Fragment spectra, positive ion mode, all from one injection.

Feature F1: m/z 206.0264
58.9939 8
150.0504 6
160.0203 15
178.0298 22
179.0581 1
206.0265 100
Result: Ion formula probably C10H8NO2S+. A better scan would help confirm this. Estimated probability 0.83. tR 1120 s.
Fragment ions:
- 58.9939: C2H3S+ (C8H5NO2 lost)
- 160.0203: C9H6NS+ (CH2O2 lost)
- 178.0298: C9H8NOS+ (CO lost)
- 206.0265: C10H8NO2S+ (precursor)

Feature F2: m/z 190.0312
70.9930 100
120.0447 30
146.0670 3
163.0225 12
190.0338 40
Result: [M+H-H2O]+ of C10H9NO2S, probably Aeruginol, OCc1csc(-c2ccccc2O)n1. Estimated probability 0.79. tR 1062 s.
Fragment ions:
- 70.9930: C3H3S+ (C7H5NO lost)
- 120.0447: C7H6NO+ (C3H2S lost)
- 163.0225: C9H7OS+ (HCN lost)
- 190.0338: C10H8NOS+ (precursor)
Ranked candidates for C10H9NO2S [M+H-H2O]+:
- Aeruginol, OCc1csc(-c2ccccc2O)n1 (0.79)
- other (0.21)

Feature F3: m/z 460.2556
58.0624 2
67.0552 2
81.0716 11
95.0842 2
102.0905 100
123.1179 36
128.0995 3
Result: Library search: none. Formula candidates: C22H38NO9+ (88% of fragment height). Fragments with one fitting formula: 123.1179 C9H15+, 81.0716 C6H9+. tR 788 s.

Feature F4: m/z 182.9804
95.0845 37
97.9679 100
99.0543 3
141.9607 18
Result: Likely inorganic or metal-containing ion. Estimated probability 0.80. tR 148 s.

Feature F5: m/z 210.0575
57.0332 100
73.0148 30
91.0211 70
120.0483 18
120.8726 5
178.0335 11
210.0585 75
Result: Tentatively Aerugine, OCC1CSC(c2ccccc2O)=N1 or a related isomer (C10H11NO2S, [M+H]+). Likely class: Phenols. Estimated probability 0.51. tR 860 s.
Fragment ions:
- 57.0332: C3H5O+ (C7H7NOS lost)
- 91.0211: C3H7OS+ (C7H5NO lost)
- 178.0335: C9H8NOS+ (CH4O lost)
- 210.0585: C10H12NO2S+ (precursor)
Ranked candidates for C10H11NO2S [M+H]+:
- Aerugine, OCC1CSC(c2ccccc2O)=N1 (0.44)
- other (0.56)

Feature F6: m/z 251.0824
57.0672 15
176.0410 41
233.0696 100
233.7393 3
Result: Ion formula probably C15H11N2O2+. Estimated probability 0.69. tR 939 s.
Fragment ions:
- 233.0696: C15H9N2O+ (H2O lost)

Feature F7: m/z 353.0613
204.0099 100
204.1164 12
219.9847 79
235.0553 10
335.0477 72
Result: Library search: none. Formula candidates: C14H13N2O9+ (90% of fragment height); C18H13N2O4S+ (90% of fragment height). If right, neutral C14H12N2O9, [M+H]+. Neutral losses: H2O to 335.0477. tR 930 s.

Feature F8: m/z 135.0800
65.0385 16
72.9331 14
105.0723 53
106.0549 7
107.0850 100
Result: Likely formula C9H10O ([M+H]+, ion C9H11O+). Estimated probability 0.82. tR 1193 s.
Fragment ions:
- 65.0385: C5H5+ (C4H6O lost)
- 107.0850: C8H11+ (CO lost)
Ranked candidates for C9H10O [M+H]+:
- 2-prop-2-enylidenehexa-3,5-dienal, C=CC=CC(C=O)=CC=C (0.05)
- 4-methyl-2-propa-1,2-dienylpenta-2,4-dienal, C=C=CC(C=O)=CC(=C)C (0.05)
- other (0.90)

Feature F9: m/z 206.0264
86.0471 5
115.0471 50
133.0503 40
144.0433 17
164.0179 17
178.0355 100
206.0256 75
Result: The ion is C10H8NO2S+. A better scan would help confirm this. tR 1159 s.

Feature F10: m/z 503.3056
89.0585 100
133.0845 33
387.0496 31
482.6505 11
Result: [M+H]+ of C22H46O12; best candidate, uncertain: undecaethylene glycol, OCCOCCOCCOCCOCCOCCOCCOCCOCCOCCOCCO. Estimated probability 0.65. tR 725 s.
Fragment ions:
- 89.0585: C4H9O2+
- 133.0845: C6H13O3+
Ranked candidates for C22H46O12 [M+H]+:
- undecaethylene glycol, OCCOCCOCCOCCOCCOCCOCCOCCOCCOCCOCCO (0.65)
- other (0.35)

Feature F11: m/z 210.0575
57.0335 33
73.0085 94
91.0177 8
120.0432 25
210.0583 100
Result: Likely formula C10H11NO2S ([M+H]+, ion C10H12NO2S+). Likely class: Phenols. A better scan would help confirm this. Estimated probability 0.91. tR 823 s.
Fragment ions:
- 57.0335: C3H5O+ (C7H7NOS lost)
- 120.0432: C7H6NO+ (C3H6OS lost)
- 210.0583: C10H12NO2S+ (precursor)
Ranked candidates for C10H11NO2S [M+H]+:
- Aerugine, OCC1CSC(c2ccccc2O)=N1 (0.41)
- other (0.59)

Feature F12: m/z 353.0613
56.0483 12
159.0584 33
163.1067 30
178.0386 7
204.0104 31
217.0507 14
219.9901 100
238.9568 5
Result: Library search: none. Formula candidates: C15H17N2O4S2+ (100% of fragment height). Fragments with one fitting formula: 56.0483 C3H6N+. tR 928 s.

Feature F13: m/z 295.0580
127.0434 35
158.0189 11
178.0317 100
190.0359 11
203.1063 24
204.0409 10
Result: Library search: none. Formula candidates: C13H15N2O2S2+ (90% of fragment height). tR 1035 s.

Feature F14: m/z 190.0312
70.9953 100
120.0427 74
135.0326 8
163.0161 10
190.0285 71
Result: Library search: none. Formula candidates: C10H8NOS+ (72% of fragment height). If right, neutral C10H7NOS, [M+H]+. If C10H8NOS+: fragment formulas: 120.0427 C7H6NO+, 70.9953 C3H3S+. tR 1049 s.

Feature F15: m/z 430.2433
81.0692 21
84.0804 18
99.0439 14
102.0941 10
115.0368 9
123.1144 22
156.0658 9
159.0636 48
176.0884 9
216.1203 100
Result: [M+H]+ of C21H35NO8, probably COC(=O)CCC(=O)OCCN1C(C)(C)CC(OC(=O)CCC(=O)OC)CC1(C)C. Estimated probability 0.77. tR 797 s.
Fragment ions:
- 81.0692: C6H9+
- 84.0804: C5H10N+ tetrahydropyridinium (piperidine type)
- 99.0439: C5H7O2+
- 156.0658: C7H10NO3+
- 159.0636: C7H11O4+ (piece *CCOC(=O)CCC(=O)OC)
- 216.1203: C10H18NO4+
Ranked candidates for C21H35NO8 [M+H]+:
- COC(=O)CCC(=O)OCCN1C(C)(C)CC(OC(=O)CCC(=O)OC)CC1(C)C (0.77)
- other (0.23)

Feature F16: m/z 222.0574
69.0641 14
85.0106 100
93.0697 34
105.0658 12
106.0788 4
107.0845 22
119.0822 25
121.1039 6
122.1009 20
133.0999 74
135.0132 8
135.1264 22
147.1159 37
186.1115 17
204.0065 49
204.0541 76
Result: Ion formula probably C11H12NO2S+. A better scan would help confirm this. Some main peaks are unassigned, so the spectrum may be mixed. tR 1171 s.

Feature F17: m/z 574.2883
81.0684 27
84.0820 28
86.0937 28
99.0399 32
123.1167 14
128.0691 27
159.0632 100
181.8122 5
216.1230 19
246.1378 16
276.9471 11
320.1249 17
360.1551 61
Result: Ion formula probably C27H44NO12+. A better scan would help confirm this. Estimated probability 0.75. tR 1054 s.
Fragment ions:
- 81.0684: C6H9+
- 84.0820: C5H10N+
- 123.1167: C9H15+
- 128.0691: C6H10NO2+
- 159.0632: C7H11O4+
- 216.1230: C10H18NO4+

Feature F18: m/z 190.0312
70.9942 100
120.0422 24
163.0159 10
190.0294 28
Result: [M+H-H2O]+ of C10H9NO2S, probably Aeruginol, OCc1csc(-c2ccccc2O)n1. Estimated probability 0.79. tR 1036 s.
Fragment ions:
- 70.9942: C3H3S+ (C7H5NO lost)
Ranked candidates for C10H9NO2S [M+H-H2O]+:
- Aeruginol, OCc1csc(-c2ccccc2O)n1 (0.79)
- other (0.21)

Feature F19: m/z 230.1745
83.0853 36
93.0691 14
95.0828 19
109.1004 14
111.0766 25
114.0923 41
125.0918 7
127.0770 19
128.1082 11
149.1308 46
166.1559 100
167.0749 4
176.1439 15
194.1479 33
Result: Ion formula probably C12H24NO3+. Estimated probability 0.83. tR 1075 s.
Fragment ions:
- 83.0853: C6H11+ (C6H13NO3 lost)
- 93.0691: C7H9+ (C5H15NO3 lost)
- 109.1004: C8H13+ (C4H11NO3 lost)
- 114.0923: C6H12NO+ (C6H12O2 lost)
- 127.0770: C7H11O2+ (C5H13NO lost)
- 128.1082: C7H14NO+ (C5H10O2 lost)
- 149.1308: C11H17+ (CH7NO3 lost)
- 176.1439: C12H18N+ (3 H2O lost)

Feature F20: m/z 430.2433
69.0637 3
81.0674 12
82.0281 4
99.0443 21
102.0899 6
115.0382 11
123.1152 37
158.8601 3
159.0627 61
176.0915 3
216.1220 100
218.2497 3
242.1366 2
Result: [M+H]+ of C21H35NO8, probably COC(=O)CCC(=O)OCCN1C(C)(C)CC(OC(=O)CCC(=O)OC)CC1(C)C. Estimated probability 0.77. tR 785 s.
Fragment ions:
- 82.0281: C4H4NO+
- 99.0443: C5H7O2+
- 102.0899: C5H12NO+
- 115.0382: C5H7O3+ (piece *C(=O)CCC(=O)OC)
- 123.1152: C9H15+
- 216.1220: C10H18NO4+
Ranked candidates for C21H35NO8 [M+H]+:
- COC(=O)CCC(=O)OCCN1C(C)(C)CC(OC(=O)CCC(=O)OC)CC1(C)C (0.77)
- other (0.23)

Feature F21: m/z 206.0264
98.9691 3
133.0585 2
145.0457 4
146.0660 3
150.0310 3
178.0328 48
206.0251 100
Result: The ion is C10H8NO2S+. A better scan would help confirm this. Estimated probability 0.90. tR 1119 s.
Fragment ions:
- 178.0328: C9H8NOS+ (CO lost)
- 206.0251: C10H8NO2S+ (precursor)

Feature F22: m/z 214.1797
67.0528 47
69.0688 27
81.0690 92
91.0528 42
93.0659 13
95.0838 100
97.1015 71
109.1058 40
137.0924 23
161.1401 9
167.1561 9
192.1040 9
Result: Likely formula C12H20O2 ([M+NH4]+, ion C12H24NO2+). Estimated probability 0.88. tR 1165 s.
Fragment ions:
- 67.0528: C5H7+ (C7H17NO2 lost)
- 69.0688: C5H9+ (C7H15NO2 lost)
- 81.0690: C6H9+ (C6H15NO2 lost)
- 91.0528: C7H7+ (C5H17NO2 lost)
- 95.0838: C7H11+ (C5H13NO2 lost)
- 97.1015: C7H13+ (C5H11NO2 lost)
Ranked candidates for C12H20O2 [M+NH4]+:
- Linalyl acetate, C=CC(C)(CCC=C(C)C)OC(C)=O (0.39)
- other (0.61)

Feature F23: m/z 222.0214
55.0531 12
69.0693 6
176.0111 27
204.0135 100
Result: Reads as calcium adduct ion (CaC12H8NO+). Estimated probability 0.52. tR 1100 s.

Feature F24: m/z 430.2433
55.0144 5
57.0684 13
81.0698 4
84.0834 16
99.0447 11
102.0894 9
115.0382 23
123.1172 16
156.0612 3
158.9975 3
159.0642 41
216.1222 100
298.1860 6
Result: [M+H]+ of C21H35NO8, probably COC(=O)CCC(=O)OCCN1C(C)(C)CC(OC(=O)CCC(=O)OC)CC1(C)C. Estimated probability 0.76. tR 783 s.
Fragment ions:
- 57.0684: C4H9+
- 81.0698: C6H9+
- 99.0447: C5H7O2+
- 102.0894: C5H12NO+
- 115.0382: C5H7O3+ (piece *C(=O)CCC(=O)OC)
- 123.1172: C9H15+
- 159.0642: C7H11O4+ (piece *CCOC(=O)CCC(=O)OC)
- 216.1222: C10H18NO4+
- 298.1860: C12H28NO7+ (C9H8O lost)
Ranked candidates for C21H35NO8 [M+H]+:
- COC(=O)CCC(=O)OCCN1C(C)(C)CC(OC(=O)CCC(=O)OC)CC1(C)C (0.76)
- other (0.24)

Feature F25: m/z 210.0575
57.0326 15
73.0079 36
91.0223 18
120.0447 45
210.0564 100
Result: Tentatively Aerugine, OCC1CSC(c2ccccc2O)=N1 or a related isomer (C10H11NO2S, [M+H]+). Estimated probability 0.52. tR 835 s.
Fragment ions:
- 57.0326: C3H5O+ (C7H7NOS lost)
- 91.0223: C3H7OS+ (C7H5NO lost)
- 120.0447: C7H6NO+ (C3H6OS lost)
- 210.0564: C10H12NO2S+ (precursor)
Ranked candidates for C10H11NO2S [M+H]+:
- Aerugine, OCC1CSC(c2ccccc2O)=N1 (0.45)
- other (0.55)

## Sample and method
Species: Streptomyces sp.
Instrument: 6530A Q-TOF LC/MS
Study design: Extracts of environmental Streptomyces and Nocardia actinobacterial isolates from Mexico were profiled by LC-MS/MS for natural products discovery. The design is a survey of isolates without treatment groups.
Latitude and longitude as deposited: 18.06 N, 89.48 W
Strain: KL109B
Study: Mexican Actinobacterial Isolates
Tags: Streptomyces, Nocardia, Natural products
Accession: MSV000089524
